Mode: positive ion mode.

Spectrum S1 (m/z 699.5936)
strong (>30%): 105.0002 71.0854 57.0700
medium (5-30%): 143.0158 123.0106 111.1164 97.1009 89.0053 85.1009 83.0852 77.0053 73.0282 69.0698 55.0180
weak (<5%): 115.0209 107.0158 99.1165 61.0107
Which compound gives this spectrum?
Tentative composition C42H83O5S+. Retention time: 1633 s.
Assigned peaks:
143.0158: C6H7O2S+
123.0106: C3H7O3S+
111.1164: C8H15+
105.0002: C3H5O2S+
99.1165: C7H15+
97.1009: C7H13+
89.0053: C3H5OS+
85.1009: C6H13+
83.0852: C6H11+
77.0053: C2H5OS+
73.0282: C3H5O2+
71.0854: C5H11+
69.0698: C5H9+
57.0700: C4H9+
55.0180: C3H3O+

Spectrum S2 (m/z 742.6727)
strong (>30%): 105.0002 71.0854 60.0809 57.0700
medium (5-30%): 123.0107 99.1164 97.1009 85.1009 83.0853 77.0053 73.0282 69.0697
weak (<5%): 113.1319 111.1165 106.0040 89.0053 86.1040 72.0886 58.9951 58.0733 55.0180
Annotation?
Low-mass fragments fit 99.1164 C7H15+, 97.1009 C7H13+, 85.1009 C6H13+, 83.0853 C6H11+, 73.0282 C3H5O2+, 71.0854 C5H11+, 69.0697 C5H9+, 60.0809 C3H10N+, 57.0700 C4H9+. Formula: undetermined. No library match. Retention time: 1633 s.

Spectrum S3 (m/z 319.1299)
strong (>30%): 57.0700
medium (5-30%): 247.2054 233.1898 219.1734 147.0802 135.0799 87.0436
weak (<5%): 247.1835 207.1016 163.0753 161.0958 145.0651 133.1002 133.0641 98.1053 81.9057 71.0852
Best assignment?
Low-mass fragments fit 135.0799 C9H11O+, 87.0436 C4H7O2+, 57.0700 C4H9+. Tentative formulas, best first: C15H24ClO5+ (score 0.10, explains 68%). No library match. Retention time: 1634 s.

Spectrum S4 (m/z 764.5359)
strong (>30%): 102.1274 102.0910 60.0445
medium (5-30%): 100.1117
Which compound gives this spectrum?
Low-mass fragments fit 102.1274 C6H16N+, 102.0910 C5H12NO+, 100.1117 C6H14N+, 60.0445 C2H6NO+. Formula: undetermined. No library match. Retention time: 1635 s.

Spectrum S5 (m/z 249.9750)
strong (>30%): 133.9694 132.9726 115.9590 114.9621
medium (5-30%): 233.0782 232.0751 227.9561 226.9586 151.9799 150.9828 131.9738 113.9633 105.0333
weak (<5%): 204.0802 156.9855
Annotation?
Reads as inorganic or metal-containing ion. Retention time: 1635 s.

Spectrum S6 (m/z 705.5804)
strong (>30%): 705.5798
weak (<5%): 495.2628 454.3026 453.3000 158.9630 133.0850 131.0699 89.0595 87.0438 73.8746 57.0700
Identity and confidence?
Low-mass fragments fit 133.0850 C6H13O3+, 131.0699 C6H11O3+, 89.0595 C4H9O2+, 87.0438 C4H7O2+, 57.0700 C4H9+. Possible markers: 133.0850 (polyethylene glycol unit), 89.0595 (polyethylene glycol unit). Formula: undetermined. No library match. Retention time: 1636 s.

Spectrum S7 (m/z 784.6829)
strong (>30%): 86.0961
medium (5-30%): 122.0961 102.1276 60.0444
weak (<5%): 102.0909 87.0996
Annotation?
Low-mass fragments fit 122.0961 C8H12N+, 102.1276 C6H16N+, 86.0961 C5H12N+, 60.0444 C2H6NO+. Possible markers: 86.0961 (leucine or isoleucine immonium). Formula: undetermined. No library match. Retention time: 1636 s.

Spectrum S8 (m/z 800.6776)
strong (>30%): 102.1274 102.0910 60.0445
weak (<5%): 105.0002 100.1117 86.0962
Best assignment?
Low-mass fragments fit 102.1274 C6H16N+, 102.0910 C5H12NO+, 60.0445 C2H6NO+. Formula: undetermined. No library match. Retention time: 1638 s.

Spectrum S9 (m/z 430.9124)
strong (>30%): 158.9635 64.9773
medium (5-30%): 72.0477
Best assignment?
Reads as inorganic or metal-containing ion. Retention time: 1638 s.

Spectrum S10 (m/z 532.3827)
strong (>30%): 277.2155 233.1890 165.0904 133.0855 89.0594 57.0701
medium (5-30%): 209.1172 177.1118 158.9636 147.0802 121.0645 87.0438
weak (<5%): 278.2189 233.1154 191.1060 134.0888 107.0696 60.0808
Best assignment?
Likely CC(C)(C)CC(C)(C)c1ccc(OCCOCCOCCOCCOCCOCCOCCO)cc1 (C28H50O8, [M+NH4]+). Likely class: Benzene and substituted derivatives. Retention time: 1638 s.
Assigned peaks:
277.2155: C18H29O2+ (piece *CCOCCOc1ccc(C(C)(C)CC(C)(C)C)cc1)
233.1890: C16H25O+ (piece *CCOc1ccc(C(C)(C)CC(C)(C)C)cc1)
209.1172: C12H17O3+
165.0904: C10H13O2+
147.0802: C10H11O+
121.0645: C8H9O+
87.0438: C4H7O2+
57.0701: C4H9+ (piece *C(C)(C)C)
Structure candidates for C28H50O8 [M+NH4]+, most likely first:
CC(C)(C)CC(C)(C)c1ccc(OCCOCCOCCOCCOCCOCCOCCO)cc1, p=0.78
not listed, p=0.22

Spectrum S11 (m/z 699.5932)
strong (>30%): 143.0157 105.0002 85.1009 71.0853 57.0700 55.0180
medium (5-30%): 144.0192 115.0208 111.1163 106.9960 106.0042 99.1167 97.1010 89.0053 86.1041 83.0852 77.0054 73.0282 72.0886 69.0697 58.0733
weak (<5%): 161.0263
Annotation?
Tentative composition C42H83O5S+. A better scan would help confirm this. Retention time: 1638 s.
Assigned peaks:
161.0263: C6H9O3S+
143.0157: C6H7O2S+
115.0208: C5H7OS+
111.1163: C8H15+
105.0002: C3H5O2S+
99.1167: C7H15+
97.1010: C7H13+
89.0053: C3H5OS+
85.1009: C6H13+
83.0852: C6H11+
77.0054: C2H5OS+
73.0282: C3H5O2+
71.0853: C5H11+
69.0697: C5H9+
57.0700: C4H9+
55.0180: C3H3O+
Structure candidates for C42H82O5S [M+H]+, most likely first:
octadecyl 3-(3-octadecoxy-3-oxopropyl)sulfinylpropanoate, CCCCCCCCCCCCCCCCCCOC(=O)CCS(=O)CCC(=O)OCCCCCCCCCCCCCCCCCC, p=0.17
not listed, p=0.83

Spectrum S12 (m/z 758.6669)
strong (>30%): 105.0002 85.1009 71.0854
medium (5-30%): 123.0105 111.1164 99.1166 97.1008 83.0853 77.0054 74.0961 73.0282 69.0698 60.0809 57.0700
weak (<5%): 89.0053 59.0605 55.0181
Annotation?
Low-mass fragments fit 111.1164 C8H15+, 99.1166 C7H15+, 97.1008 C7H13+, 85.1009 C6H13+, 83.0853 C6H11+, 74.0961 C4H12N+, 73.0282 C3H5O2+, 71.0854 C5H11+, 69.0698 C5H9+, 60.0809 C3H10N+, 57.0700 C4H9+. Tentative formulas, best first: C45H92NO5S+ (score 0.15, explains 95%). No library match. Retention time: 1639 s.

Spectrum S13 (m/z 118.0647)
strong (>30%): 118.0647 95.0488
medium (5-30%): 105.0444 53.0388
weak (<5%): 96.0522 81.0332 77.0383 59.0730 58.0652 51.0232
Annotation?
Tentative composition C8H8N+. Retention time: 1640 s.

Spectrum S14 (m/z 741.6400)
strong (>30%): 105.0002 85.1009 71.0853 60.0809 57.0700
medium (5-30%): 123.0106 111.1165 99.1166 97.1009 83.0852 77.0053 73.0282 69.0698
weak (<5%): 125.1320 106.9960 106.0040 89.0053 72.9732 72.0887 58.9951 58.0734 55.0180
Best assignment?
Low-mass fragments fit 111.1165 C8H15+, 99.1166 C7H15+, 97.1009 C7H13+, 85.1009 C6H13+, 83.0852 C6H11+, 73.0282 C3H5O2+, 71.0853 C5H11+, 69.0698 C5H9+, 60.0809 C3H10N+, 57.0700 C4H9+. Formula: undetermined. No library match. Retention time: 1640 s.

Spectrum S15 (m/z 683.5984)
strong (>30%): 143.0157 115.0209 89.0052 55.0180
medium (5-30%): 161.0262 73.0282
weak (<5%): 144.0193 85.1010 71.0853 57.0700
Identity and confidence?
Low-mass fragments fit 73.0282 C3H5O2+, 55.0180 C3H3O+. Tentative formulas, best first: C42H83O4S+ (score 0.10, explains 94%). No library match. Retention time: 1640 s.

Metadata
Organism or sample type: Staphylococcus aureus
Mass spectrometer: Q Exactive Plus
Run details: strain: SA113; material: purified lipoprotein Lpl1 tryptic digest; extract: trypsin digest in MeOH/H2O 1:1
Data set: Staphylococcus aureus lipopeptides
Repository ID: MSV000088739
